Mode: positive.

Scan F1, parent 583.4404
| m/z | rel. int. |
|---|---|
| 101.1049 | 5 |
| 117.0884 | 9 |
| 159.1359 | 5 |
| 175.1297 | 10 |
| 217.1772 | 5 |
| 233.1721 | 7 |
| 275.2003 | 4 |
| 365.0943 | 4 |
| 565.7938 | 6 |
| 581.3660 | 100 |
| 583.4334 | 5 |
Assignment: Tentative composition C30H63O10+. A better scan would help confirm this. Much of the strong signal is not assigned to this ion. RT 458 s.

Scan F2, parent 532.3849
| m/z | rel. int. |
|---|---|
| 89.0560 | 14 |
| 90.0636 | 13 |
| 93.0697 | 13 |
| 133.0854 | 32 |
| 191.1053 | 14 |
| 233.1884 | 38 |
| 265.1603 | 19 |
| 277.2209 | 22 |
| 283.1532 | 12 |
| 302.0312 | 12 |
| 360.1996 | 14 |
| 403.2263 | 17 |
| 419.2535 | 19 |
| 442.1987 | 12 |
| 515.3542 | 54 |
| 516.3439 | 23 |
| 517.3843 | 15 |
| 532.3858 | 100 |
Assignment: Tentative composition C28H54NO8+. RT 456 s.

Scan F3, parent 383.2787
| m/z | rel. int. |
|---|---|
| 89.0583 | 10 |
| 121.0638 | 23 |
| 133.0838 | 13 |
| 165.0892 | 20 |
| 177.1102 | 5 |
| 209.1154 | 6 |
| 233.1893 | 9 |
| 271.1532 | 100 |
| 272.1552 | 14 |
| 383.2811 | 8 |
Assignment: [M+H]+ of C22H38O5; best candidate, uncertain: Triton X-45(n=4), CC(C)(C)CC(C)(C)c1ccc(OCCOCCOCCOCCO)cc1. RT 452 s.
Chance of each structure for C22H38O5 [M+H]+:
70% Triton X-45(n=4), CC(C)(C)CC(C)(C)c1ccc(OCCOCCOCCOCCO)cc1
4% CCCCCC(C)(C)c1ccc(OCCOCCOCCOCCO)cc1
26% other
Annotated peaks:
383.2811: precursor
271.1532: C14H23O5+ (loss of C8H16)
233.1893: C16H25O+ (loss of C6H14O4)
209.1154: C12H17O3+ (loss of C10H22O2)
165.0892: C10H13O2+
121.0638: C8H9O+

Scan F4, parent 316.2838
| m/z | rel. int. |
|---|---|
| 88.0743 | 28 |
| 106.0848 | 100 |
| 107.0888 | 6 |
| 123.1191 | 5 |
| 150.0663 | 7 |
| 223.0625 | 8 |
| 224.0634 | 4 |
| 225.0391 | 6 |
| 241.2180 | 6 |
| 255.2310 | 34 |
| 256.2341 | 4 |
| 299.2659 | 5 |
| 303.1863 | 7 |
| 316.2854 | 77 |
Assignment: Likely N,N-bis(2-hydroxyethyl)tetradecanamide, CCCCCCCCCCCCCC(=O)N(CCO)CCO or a close isomer (C18H37NO3, [M+H]+). RT 436 s.
Chance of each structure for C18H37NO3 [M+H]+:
71% N,N-bis(2-hydroxyethyl)tetradecanamide, CCCCCCCCCCCCCC(=O)N(CCO)CCO
29% other
Annotated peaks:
316.2854: precursor
255.2310: C16H31O2+ (loss of C2H7NO)
106.0848: C4H12NO2+
88.0743: C4H10NO+

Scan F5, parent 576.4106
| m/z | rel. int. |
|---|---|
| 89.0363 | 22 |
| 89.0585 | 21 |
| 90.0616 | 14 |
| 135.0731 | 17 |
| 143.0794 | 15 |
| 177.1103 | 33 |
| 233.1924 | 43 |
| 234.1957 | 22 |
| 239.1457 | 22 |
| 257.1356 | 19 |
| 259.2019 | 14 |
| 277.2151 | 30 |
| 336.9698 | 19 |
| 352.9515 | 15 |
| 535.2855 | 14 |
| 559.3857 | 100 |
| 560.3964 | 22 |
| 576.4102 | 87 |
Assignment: Tentative composition C30H58NO9+. RT 456 s.

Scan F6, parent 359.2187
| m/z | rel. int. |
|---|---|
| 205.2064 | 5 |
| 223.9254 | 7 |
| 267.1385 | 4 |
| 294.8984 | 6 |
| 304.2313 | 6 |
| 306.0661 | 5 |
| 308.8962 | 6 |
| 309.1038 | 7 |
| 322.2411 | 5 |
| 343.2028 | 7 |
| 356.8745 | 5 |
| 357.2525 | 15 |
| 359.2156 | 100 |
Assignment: Tentative composition C20H32NaO4+. A better scan would help confirm this. RT 433 s.

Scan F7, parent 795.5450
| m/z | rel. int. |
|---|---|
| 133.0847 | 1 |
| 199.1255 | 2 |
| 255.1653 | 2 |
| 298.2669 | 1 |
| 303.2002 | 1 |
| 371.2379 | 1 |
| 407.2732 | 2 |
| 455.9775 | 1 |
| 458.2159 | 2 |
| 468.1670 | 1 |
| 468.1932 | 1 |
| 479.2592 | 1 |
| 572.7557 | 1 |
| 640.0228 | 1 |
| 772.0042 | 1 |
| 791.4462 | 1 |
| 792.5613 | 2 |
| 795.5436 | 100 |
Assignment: Tentative composition C39H80NaO14+. This ion alone may not settle the call. RT 438 s.

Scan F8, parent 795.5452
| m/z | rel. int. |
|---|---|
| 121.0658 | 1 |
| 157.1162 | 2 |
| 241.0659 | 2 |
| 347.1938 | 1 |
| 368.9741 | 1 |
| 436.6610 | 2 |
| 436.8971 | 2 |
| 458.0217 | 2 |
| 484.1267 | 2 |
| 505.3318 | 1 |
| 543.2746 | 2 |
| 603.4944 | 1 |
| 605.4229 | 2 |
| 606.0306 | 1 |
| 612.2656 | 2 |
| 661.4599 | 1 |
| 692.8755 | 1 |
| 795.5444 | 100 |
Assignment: Tentative composition C39H80NaO14+. This ion alone may not settle the call. RT 435 s.

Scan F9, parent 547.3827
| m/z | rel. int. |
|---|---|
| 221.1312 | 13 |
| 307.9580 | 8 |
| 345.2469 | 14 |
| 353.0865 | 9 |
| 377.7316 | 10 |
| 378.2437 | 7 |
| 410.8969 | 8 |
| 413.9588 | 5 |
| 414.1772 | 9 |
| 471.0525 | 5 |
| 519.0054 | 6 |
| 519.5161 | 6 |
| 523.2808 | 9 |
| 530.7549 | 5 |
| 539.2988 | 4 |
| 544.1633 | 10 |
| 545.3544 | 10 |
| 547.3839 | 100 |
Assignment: Tentative composition C27H56NaO9+. This ion alone may not settle the call. RT 432 s.

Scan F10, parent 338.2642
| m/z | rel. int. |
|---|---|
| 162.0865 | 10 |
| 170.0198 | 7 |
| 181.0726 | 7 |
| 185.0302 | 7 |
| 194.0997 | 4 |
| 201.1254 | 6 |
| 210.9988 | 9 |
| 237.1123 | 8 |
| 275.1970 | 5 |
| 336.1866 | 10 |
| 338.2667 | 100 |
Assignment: Ion formula C18H37NNaO3+; adduct and structure open. This ion alone may not settle the call. RT 437 s.

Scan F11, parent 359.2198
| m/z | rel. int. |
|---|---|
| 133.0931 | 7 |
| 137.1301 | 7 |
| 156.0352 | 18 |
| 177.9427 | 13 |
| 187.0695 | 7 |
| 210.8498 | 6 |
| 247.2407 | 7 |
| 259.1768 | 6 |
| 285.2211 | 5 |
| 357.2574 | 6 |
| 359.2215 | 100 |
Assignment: Tentative composition C20H32NaO4+. A better scan would help confirm this. RT 431 s.

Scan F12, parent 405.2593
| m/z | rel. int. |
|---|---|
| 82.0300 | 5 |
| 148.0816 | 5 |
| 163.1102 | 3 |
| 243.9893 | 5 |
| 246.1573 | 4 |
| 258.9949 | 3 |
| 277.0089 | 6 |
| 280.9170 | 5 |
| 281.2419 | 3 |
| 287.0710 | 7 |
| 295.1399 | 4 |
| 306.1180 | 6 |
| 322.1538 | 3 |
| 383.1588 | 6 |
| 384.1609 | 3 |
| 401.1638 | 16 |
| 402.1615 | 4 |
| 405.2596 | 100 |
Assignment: Tentative composition C22H38NaO5+. This ion alone may not settle the call. RT 458 s.

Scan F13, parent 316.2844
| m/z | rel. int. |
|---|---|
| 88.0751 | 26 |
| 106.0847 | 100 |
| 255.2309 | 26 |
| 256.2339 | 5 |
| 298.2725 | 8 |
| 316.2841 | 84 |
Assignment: Likely N,N-bis(2-hydroxyethyl)tetradecanamide, CCCCCCCCCCCCCC(=O)N(CCO)CCO or a close isomer (C18H37NO3, [M+H]+). Likely class: Fatty Acyls. RT 437 s.
Chance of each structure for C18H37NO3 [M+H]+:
72% N,N-bis(2-hydroxyethyl)tetradecanamide, CCCCCCCCCCCCCC(=O)N(CCO)CCO
28% other
Annotated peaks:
316.2841: precursor
298.2725: C18H36NO2+ (loss of H2O)
255.2309: C16H31O2+ (loss of C2H7NO)
106.0847: C4H12NO2+
88.0751: C4H10NO+

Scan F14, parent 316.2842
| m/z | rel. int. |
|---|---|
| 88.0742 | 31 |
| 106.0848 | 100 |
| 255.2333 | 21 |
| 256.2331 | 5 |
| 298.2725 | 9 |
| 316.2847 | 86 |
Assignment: Likely N,N-bis(2-hydroxyethyl)tetradecanamide, CCCCCCCCCCCCCC(=O)N(CCO)CCO or a close isomer (C18H37NO3, [M+H]+). Likely class: Fatty Acyls. RT 438 s.
Chance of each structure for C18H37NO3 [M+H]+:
72% N,N-bis(2-hydroxyethyl)tetradecanamide, CCCCCCCCCCCCCC(=O)N(CCO)CCO
28% other
Annotated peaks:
316.2847: precursor
298.2725: C18H36NO2+ (loss of H2O)
255.2333: C16H31O2+ (loss of C2H7NO)
106.0848: C4H12NO2+
88.0742: C4H10NO+

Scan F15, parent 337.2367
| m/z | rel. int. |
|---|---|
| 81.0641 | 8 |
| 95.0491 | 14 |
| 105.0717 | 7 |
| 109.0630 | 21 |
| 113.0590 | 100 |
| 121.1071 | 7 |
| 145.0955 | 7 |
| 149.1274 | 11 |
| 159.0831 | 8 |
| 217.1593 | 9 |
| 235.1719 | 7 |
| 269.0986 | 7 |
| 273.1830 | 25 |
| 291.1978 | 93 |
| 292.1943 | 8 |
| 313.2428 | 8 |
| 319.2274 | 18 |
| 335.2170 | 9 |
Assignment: Likely formula C20H32O4 ([M+H]+, ion C20H33O4+). RT 432 s.
Annotated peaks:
319.2274: C20H31O3+ (loss of H2O)
273.1830: C18H25O2+ (loss of C2H8O2)
217.1593: C15H21O+ (loss of C5H12O3)
113.0590: C6H9O2+
95.0491: C6H7O+

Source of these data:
Sample origin: Citrus sinensis
Acquired on: maXis 4G
Sample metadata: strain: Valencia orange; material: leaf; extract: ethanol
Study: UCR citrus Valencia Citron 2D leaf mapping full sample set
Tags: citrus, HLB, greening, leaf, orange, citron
